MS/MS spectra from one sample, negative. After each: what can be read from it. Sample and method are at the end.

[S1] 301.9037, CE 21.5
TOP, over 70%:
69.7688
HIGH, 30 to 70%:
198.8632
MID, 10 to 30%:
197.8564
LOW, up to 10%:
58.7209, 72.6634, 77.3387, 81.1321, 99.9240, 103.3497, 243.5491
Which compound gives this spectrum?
Reads as inorganic or metal-containing ion. Estimated probability 0.80. Elutes at 2394 s.

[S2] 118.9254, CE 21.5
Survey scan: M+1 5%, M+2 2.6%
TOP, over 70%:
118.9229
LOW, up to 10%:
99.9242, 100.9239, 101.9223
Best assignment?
Reads as inorganic or metal-containing ion. Estimated probability 0.80. Elutes at 2395 s.

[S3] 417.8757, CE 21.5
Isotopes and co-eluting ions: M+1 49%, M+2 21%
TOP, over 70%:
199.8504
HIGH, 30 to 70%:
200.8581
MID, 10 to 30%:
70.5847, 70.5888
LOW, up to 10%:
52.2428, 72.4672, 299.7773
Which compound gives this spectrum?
Reads as inorganic or metal-containing ion. Estimated probability 0.80. Elutes at 2396 s.

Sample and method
Source: Solanum lycopersicum
MS platform: Thermo Q Exactive Plus Orbitrap
Sample: treatment: hypoxia (48 h waterlogging); extract: isopropanol/chloroform/methanol lipid extraction; method: C30 reversed phase, negative mode; material: roots; strain: Moneymaker; chromatography: Reversed phase; Thermo Accucore C30 (150 x 2.1mm,2.6um)
Project: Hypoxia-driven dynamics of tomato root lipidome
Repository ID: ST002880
